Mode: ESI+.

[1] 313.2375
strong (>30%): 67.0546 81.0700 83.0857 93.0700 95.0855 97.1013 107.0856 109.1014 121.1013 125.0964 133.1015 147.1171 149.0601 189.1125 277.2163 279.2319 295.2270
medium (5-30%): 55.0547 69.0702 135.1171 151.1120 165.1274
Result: Probably FA 18:2;O2, C18H32O4, as [M+H]+. Estimated probability 0.81. RT = 290 s.
Fragment ions: 55.0547 C4H7+; 67.0546 C5H7+; 69.0702 C5H9+; 81.0700 C6H9+; 83.0857 C6H11+; 93.0700 C7H9+; 95.0855 C7H11+; 97.1013 C7H13+; 107.0856 C8H11+; 109.1014 C8H13+; 121.1013 C9H13+; 125.0964 C8H13O+; 133.1015 C10H13+; 135.1171 C10H15+; 147.1171 C11H15+; 149.0601 C9H9O2+; 151.1120 C10H15O+; 165.1274 C11H17O+; 189.1125 C9H17O4+; 277.2163 C18H29O2+ loss of 2 H2O; 295.2270 C18H31O3+ loss of H2O

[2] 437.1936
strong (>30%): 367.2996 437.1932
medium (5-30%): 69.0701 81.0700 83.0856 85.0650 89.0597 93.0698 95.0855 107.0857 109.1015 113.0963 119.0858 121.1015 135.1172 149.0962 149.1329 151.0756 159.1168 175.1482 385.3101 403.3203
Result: Tentative composition C24H30NaO6+. A better scan would help confirm this. Estimated probability 0.73. RT = 291 s.
Fragment ions: 69.0701 C5H9+; 81.0700 C6H9+; 83.0856 C6H11+; 85.0650 C5H9O+; 93.0698 C7H9+; 95.0855 C7H11+; 107.0857 C8H11+; 109.1015 C8H13+; 113.0963 C7H13O+; 119.0858 C9H11+; 121.1015 C9H13+; 135.1172 C10H15+; 149.0962 C10H13O+; 149.1329 C11H17+; 151.0756 C9H11O2+; 159.1168 C12H15+; 175.1482 C13H19+; 437.1932 precursor

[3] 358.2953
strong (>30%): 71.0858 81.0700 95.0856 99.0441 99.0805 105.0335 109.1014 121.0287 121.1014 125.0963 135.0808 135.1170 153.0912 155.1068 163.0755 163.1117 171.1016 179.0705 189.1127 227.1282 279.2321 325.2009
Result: Tentative composition C20H40NO4+. Estimated probability 0.77. RT = 292 s.
Fragment ions: 71.0858 C5H11+; 81.0700 C6H9+; 95.0856 C7H11+; 99.0441 C5H7O2+; 99.0805 C6H11O+; 105.0335 C7H5O+; 109.1014 C8H13+; 121.0287 C7H5O2+; 121.1014 C9H13+; 125.0963 C8H13O+; 135.0808 C9H11O+; 135.1170 C10H15+; 153.0912 C9H13O2+; 155.1068 C9H15O2+; 163.0755 C10H11O2+; 163.1117 C11H15O+; 171.1016 C9H15O3+; 189.1127 C9H17O4+; 279.2321 C18H31O2+ loss of C2H9NO2

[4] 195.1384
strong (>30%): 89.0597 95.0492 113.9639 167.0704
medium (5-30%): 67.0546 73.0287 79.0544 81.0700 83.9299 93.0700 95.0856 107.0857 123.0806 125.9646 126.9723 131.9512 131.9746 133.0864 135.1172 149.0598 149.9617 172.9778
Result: C12H19O2+; most likely C12H18O2 as [M+H]+. No structure assigned. Some main peaks are unassigned, so the spectrum may be mixed. RT = 293 s

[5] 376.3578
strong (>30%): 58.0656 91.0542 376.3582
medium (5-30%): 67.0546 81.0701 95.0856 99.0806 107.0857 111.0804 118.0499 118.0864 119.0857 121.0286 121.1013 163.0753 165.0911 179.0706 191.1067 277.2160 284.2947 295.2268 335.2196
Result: C25H46NO+; most likely C25H46NO as [M]+. No structure assigned. A better scan would help confirm this. Estimated probability 0.77. RT = 293 s.
Ranked candidates for C25H46NO [M]+: C[N+](C)(CCCCCCCCCCCCCCCCO)Cc1ccccc1 (in silico) (0.13); not listed (0.87)
Fragment ions: 58.0656 C3H8N+; 67.0546 C5H7+; 81.0701 C6H9+; 91.0542 C7H7+; 95.0856 C7H11+; 99.0806 C6H11O+; 107.0857 C8H11+; 111.0804 C7H11O+; 119.0857 C9H11+; 121.1013 C9H13+; 284.2947 C18H38NO+ loss of C7H8; 376.3582 precursor

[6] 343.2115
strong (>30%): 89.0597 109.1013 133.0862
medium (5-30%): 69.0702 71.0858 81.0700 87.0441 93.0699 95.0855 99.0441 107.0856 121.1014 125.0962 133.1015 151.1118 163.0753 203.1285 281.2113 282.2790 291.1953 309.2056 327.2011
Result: C18H31O6+; most likely C18H30O6 as [M+H]+. No structure assigned. Estimated probability 0.88. RT = 293 s.
Fragment ions: 69.0702 C5H9+; 71.0858 C5H11+; 81.0700 C6H9+; 87.0441 C4H7O2+; 89.0597 C4H9O2+; 93.0699 C7H9+; 95.0855 C7H11+; 99.0441 C5H7O2+; 107.0856 C8H11+; 109.1013 C8H13+; 121.1014 C9H13+; 125.0962 C8H13O+; 133.0862 C6H13O3+; 133.1015 C10H13+; 151.1118 C10H15O+; 163.0753 C10H11O2+; 203.1285 C10H19O4+; 281.2113 C17H29O3+ loss of CH2O3

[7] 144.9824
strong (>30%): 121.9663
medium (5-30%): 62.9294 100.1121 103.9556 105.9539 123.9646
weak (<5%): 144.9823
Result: Reads as inorganic or metal-containing ion. Estimated probability 0.80. RT = 294 s

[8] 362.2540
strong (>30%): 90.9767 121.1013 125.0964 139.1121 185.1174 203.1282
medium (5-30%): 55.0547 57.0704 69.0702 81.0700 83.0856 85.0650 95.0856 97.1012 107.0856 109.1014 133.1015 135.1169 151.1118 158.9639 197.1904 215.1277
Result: C18H36NO6+; most likely C18H32O6 as [M+NH4]+. No structure assigned. Estimated probability 0.80. RT = 294 s.
Ranked candidates for C18H32O6 [M+NH4]+: CCCCCCC(=O)OCOC(=O)CCCCCCCCC(=O)O (in silico) (0.08); 10,11-dihydroxy-9,12-dioxooctadecanoic acid, CCCCCCC(=O)C(O)C(O)C(=O)CCCCCCCC(=O)O (0.03); not listed (0.89)
Fragment ions: 55.0547 C4H7+; 57.0704 C4H9+; 69.0702 C5H9+; 81.0700 C6H9+; 83.0856 C6H11+; 85.0650 C5H9O+; 95.0856 C7H11+; 97.1012 C7H13+; 107.0856 C8H11+; 109.1014 C8H13+; 121.1013 C9H13+; 125.0964 C8H13O+; 133.1015 C10H13+; 135.1169 C10H15+; 139.1121 C9H15O+; 151.1118 C10H15O+; 185.1174 C10H17O3+; 197.1904 C13H25O+; 203.1282 C10H19O4+; 215.1277 C11H19O4+

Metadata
Species: Homo sapiens
MS platform: Q Exactive
Study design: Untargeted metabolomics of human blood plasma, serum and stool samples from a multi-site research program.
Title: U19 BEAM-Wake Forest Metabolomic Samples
